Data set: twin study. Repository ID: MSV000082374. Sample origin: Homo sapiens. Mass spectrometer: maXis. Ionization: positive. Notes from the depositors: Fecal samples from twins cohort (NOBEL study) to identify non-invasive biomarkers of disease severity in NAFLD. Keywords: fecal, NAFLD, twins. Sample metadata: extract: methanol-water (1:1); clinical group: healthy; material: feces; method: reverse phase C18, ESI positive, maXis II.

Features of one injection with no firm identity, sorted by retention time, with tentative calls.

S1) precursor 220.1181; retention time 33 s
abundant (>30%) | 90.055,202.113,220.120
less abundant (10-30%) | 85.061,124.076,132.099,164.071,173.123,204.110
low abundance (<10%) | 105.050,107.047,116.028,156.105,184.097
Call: Neutral losses: 2 H2O to 184.097. Low-mass fragments fit 90.055 C3H8NO2+.

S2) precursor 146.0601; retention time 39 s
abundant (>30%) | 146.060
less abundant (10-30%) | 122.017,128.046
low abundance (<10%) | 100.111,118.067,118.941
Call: Ion formula probably C9H8NO+.

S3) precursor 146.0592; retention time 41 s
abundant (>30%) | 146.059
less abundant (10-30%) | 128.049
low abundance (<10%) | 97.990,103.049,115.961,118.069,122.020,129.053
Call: The ion is C9H8NO+. A better scan would help confirm this. (p = 0.95).
Annotated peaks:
146.059: C9H8NO+ (precursor)
128.049: C9H6N+

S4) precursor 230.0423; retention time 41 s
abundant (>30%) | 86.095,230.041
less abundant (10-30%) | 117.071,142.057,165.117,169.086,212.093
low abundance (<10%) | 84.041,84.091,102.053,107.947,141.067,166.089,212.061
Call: Ion formula probably C10H9NNaO4+. This ion alone may not settle the call. Much of the strong signal is not assigned to this ion.

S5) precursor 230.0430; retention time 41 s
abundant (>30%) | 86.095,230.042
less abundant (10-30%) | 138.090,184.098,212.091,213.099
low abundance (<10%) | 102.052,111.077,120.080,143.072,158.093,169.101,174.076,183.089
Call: Ion formula probably C10H9NNaO4+. This ion alone may not settle the call.

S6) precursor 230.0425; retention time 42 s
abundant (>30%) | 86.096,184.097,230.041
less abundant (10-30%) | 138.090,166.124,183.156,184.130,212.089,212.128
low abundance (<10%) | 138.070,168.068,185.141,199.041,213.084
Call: Ion formula probably C10H9NNaO4+. This ion alone may not settle the call. Much of the strong signal is not assigned to this ion.

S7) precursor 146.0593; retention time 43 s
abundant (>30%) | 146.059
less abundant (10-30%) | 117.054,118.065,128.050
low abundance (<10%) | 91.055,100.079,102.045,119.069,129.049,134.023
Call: The ion is C9H8NO+. A better scan would help confirm this.

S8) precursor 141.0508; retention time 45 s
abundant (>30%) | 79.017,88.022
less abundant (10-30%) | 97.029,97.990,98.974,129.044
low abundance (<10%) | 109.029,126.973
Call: Not annotated.

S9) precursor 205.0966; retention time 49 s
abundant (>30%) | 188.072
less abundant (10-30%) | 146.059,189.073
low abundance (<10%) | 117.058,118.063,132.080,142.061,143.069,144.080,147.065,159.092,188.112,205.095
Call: The ion is C11H13N2O2+. A better scan would help confirm this.

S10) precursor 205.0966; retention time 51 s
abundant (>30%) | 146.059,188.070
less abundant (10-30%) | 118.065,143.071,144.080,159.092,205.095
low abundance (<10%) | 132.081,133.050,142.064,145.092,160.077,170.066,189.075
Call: Likely Tryptophan, NC(Cc1c[nH]c2ccccc12)C(=O)O (C11H12N2O2, [M+H]+). Likely class: Indoles and derivatives. A better scan would help confirm this. (p = 0.87).
Annotated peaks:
205.095: C11H13N2O2+ (precursor)
188.070: C11H10NO2+
146.059: C9H8NO+
144.080: C10H10N+
142.064: C10H8N+
132.081: C9H10N+ (*Cc1c[nH]c2ccccc12)
118.065: C8H8N+ (*c1c[nH]c2ccccc12)
Candidates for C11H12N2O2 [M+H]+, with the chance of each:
Tryptophan, NC(Cc1c[nH]c2ccccc12)C(=O)O: 0.87
something else: 0.13

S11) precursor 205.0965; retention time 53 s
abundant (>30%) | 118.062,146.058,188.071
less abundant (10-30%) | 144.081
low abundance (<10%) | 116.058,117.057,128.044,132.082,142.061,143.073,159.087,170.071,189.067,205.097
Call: Likely Tryptophan, NC(Cc1c[nH]c2ccccc12)C(=O)O (C11H12N2O2, [M+H]+). Likely class: Indoles and derivatives. A better scan would help confirm this. (p = 0.87).
Annotated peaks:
205.097: C11H13N2O2+ (precursor)
188.071: C11H10NO2+
Candidates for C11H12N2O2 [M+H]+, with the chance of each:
Tryptophan, NC(Cc1c[nH]c2ccccc12)C(=O)O: 0.87
something else: 0.13

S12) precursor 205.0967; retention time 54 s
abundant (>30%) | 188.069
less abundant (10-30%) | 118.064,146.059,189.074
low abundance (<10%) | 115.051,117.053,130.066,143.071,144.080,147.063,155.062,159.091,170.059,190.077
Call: Likely Tryptophan, NC(Cc1c[nH]c2ccccc12)C(=O)O (C11H12N2O2, [M+H]+). Likely class: Indoles and derivatives. A better scan would help confirm this. (p = 0.87).
Annotated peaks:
188.069: C11H10NO2+
170.059: C11H8NO+
159.091: C10H11N2+ tryptophan immonium
146.059: C9H8NO+
144.080: C10H10N+
130.066: C9H8N+ indolylmethyl (quinolinium)
Candidates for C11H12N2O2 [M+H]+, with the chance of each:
Tryptophan, NC(Cc1c[nH]c2ccccc12)C(=O)O: 0.87
something else: 0.13

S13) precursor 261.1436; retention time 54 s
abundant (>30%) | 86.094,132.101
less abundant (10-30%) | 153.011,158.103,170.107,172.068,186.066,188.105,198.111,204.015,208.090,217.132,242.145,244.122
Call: Neutral losses: C5H7NO3 to 132.101.

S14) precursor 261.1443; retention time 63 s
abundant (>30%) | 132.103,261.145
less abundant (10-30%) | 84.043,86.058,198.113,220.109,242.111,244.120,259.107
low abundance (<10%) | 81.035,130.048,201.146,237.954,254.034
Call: Ion formula probably C11H21N2O5+.

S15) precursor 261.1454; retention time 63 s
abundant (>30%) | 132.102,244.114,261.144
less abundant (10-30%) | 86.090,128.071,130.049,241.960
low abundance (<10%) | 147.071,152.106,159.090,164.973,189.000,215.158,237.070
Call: The ion is C11H21N2O5+. A better scan would help confirm this.

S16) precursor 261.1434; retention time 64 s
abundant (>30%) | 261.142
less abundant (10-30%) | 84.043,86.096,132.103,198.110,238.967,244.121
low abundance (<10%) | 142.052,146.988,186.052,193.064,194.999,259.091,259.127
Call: Ion formula probably C11H21N2O5+.

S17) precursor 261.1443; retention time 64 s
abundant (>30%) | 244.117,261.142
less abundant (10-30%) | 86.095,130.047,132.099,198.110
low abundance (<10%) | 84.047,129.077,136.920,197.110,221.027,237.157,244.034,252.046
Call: Tentatively gamma-Glutamylleucine, CC(C)CC(NC(=O)CCC(N)C(=O)O)C(=O)O or a related isomer (C11H20N2O5, [M+H]+).

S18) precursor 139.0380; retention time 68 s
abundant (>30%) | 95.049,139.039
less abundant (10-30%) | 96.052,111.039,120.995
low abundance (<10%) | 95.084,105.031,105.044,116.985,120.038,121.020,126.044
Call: Likely formula C7H6O3 ([M+H]+, ion C7H7O3+). A better scan would help confirm this. (p = 0.84).
Annotated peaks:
139.039: C7H7O3+ (precursor)
95.049: C6H7O+
Candidates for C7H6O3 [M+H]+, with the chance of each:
3-hydroxybenzoic acid, O=C(O)c1cccc(O)c1: 0.24
4-Hydroxybenzoic acid, O=C(O)c1ccc(O)cc1: 0.05
1,3-dioxaspiro[3.5]nona-6,7-dien-2-one, O=C1OC2(CC=C=CC2)O1: 0.04
something else: 0.67

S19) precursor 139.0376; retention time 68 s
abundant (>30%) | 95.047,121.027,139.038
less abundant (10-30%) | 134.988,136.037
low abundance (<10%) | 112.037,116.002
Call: Neutral losses: H2O to 121.027, CO2 to 95.047.

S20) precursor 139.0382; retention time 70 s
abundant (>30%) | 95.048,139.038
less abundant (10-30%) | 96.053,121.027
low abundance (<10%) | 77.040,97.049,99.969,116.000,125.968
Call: Likely 4-Hydroxybenzoic acid, O=C(O)c1ccc(O)cc1 (C7H6O3, [M+H]+). A better scan would help confirm this. (p = 0.74).
Annotated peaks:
139.038: C7H7O3+ (precursor)
121.027: C7H5O2+
95.048: C6H7O+
Candidates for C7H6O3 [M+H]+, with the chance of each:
4-Hydroxybenzoic acid, O=C(O)c1ccc(O)cc1: 0.74
3-hydroxybenzoic acid, O=C(O)c1cccc(O)c1: 0.07
something else: 0.19

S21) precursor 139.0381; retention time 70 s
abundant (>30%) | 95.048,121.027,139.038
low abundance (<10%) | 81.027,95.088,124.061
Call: Likely formula C7H6O3 ([M+H]+, ion C7H7O3+). A better scan would help confirm this. (p = 0.90).
Annotated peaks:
139.038: C7H7O3+ (precursor)
95.048: C6H7O+

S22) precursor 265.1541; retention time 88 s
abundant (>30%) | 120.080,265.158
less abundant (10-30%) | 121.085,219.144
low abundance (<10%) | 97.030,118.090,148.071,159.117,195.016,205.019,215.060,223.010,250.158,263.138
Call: Likely formula C14H20N2O3 ([M+H]+, ion C14H21N2O3+). Likely class: Carboxylic acids and derivatives. A better scan would help confirm this. (p = 0.89).
Annotated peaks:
159.117: C12H15+
120.080: C8H10N+

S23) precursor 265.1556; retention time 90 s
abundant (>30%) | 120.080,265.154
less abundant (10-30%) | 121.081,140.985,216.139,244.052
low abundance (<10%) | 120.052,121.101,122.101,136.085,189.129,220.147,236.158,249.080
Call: Likely formula C14H20N2O3 ([M+H]+, ion C14H21N2O3+). A better scan would help confirm this. (p = 0.89).
Annotated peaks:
265.154: C14H21N2O3+ (precursor)
121.101: C9H13+
120.080: C8H10N+

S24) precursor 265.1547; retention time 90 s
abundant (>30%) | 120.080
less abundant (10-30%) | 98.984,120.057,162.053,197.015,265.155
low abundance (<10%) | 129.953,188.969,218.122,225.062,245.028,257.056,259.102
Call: Ion formula probably C14H21N2O3+. (p = 0.65).
Annotated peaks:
265.155: C14H21N2O3+ (precursor)
120.080: C8H10N+
120.057: C8H8O+•

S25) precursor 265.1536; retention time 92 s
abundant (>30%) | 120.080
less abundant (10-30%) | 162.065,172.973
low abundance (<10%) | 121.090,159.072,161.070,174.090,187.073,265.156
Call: Likely formula C14H20N2O3 ([M+H]+, ion C14H21N2O3+). A better scan would help confirm this. (p = 0.72).
Annotated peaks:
265.156: C14H21N2O3+ (precursor)
161.070: C9H9N2O+
120.080: C8H10N+

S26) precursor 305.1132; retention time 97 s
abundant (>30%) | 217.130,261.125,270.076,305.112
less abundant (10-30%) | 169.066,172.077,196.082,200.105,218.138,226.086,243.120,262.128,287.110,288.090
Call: Ion formula probably C15H17N2O5+. A better scan would help confirm this.

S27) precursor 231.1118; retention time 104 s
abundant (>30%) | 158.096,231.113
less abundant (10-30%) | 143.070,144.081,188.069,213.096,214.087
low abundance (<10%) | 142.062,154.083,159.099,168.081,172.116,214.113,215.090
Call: [M+H]+ of C13H14N2O2; best candidate, uncertain: Tetrahydroharman-3-carboxylic acid, CC1NC(C(=O)O)Cc2c1[nH]c1ccccc21. Likely class: Harmala alkaloids. A better scan would help confirm this. (p = 0.68).
Annotated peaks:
231.113: C13H15N2O2+ (precursor)
188.069: C11H10NO2+
168.081: C12H10N+
158.096: C11H12N+
144.081: C10H10N+
Candidates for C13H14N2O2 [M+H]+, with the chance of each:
Tetrahydroharman-3-carboxylic acid, CC1NC(C(=O)O)Cc2c1[nH]c1ccccc21: 0.68
CC1c2c([nH]c3ccccc23)CNC1C(=O)O: 0.03
something else: 0.29

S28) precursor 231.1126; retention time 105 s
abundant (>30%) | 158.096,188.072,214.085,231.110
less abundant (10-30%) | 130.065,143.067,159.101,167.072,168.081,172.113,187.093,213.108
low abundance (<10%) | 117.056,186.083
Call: Neutral losses: NH3 to 214.085. Low-mass fragments fit 158.096 C11H12N+, 130.065 C9H8N+. Possible markers: 130.065 (indole methylene).

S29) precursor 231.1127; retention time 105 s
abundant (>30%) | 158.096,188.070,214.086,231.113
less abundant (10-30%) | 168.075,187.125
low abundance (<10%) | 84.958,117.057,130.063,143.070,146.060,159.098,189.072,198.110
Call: Likely Tetrahydroharman-3-carboxylic acid, CC1NC(C(=O)O)Cc2c1[nH]c1ccccc21 (C13H14N2O2, [M+H]+). Likely class: Harmala alkaloids. A better scan would help confirm this. (p = 0.77).
Annotated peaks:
231.113: C13H15N2O2+ (precursor)
214.086: C13H12NO2+
188.070: C11H10NO2+
158.096: C11H12N+
146.060: C9H8NO+
Candidates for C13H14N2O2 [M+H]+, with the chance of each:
Tetrahydroharman-3-carboxylic acid, CC1NC(C(=O)O)Cc2c1[nH]c1ccccc21: 0.77
something else: 0.23
